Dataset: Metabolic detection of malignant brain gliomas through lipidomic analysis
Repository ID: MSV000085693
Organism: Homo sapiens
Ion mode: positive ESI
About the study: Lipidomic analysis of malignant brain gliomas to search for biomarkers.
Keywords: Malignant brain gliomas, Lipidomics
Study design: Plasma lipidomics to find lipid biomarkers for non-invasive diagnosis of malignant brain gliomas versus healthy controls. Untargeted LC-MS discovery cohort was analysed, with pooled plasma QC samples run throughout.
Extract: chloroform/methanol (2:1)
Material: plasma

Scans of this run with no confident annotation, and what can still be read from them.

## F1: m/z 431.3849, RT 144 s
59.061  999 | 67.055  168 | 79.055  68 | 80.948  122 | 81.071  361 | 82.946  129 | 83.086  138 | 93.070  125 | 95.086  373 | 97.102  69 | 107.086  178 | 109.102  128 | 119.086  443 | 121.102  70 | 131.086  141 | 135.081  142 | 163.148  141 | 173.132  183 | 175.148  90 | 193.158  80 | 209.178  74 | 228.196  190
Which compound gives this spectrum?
Ranked ion formulas (unconfirmed): C24H51N2O4+ (score 0.28, explains 92%). Low-mass fragments fit 119.086 C9H11+, 107.086 C8H11+, 95.086 C7H11+, 81.071 C6H9+, 59.061 C2H7N2+.

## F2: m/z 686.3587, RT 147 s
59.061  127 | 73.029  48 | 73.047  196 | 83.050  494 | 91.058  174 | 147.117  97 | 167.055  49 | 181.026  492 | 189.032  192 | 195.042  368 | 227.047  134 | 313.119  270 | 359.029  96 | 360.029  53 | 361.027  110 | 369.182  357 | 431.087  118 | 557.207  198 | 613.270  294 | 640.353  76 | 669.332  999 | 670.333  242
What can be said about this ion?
Main product ions: 669.332 C34H55O9P2+, 195.042 C6H12O5P+, 181.026 C5H10O5P+, 83.050 C5H7O+. Ion formula probably C34H58NO9P2+.

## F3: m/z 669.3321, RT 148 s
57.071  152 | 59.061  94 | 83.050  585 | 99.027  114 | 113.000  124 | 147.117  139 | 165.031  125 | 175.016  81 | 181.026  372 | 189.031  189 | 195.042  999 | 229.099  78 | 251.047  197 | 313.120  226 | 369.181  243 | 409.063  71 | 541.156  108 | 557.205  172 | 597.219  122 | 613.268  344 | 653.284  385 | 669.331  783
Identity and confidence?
Likely formula C34H54O9P2 ([M+H]+, ion C34H55O9P2+). This scan alone may not settle the call.
Candidates for C34H54O9P2 [M+H]+, with the chance of each: COP(=O)(OCC1(CO)COP(=O)(Oc2ccc(C(C)(C)C)cc2C(C)(C)C)OC1)Oc1ccc(C(C)(C)C)cc1C(C)(C)C (in silico) 14%; other 86%
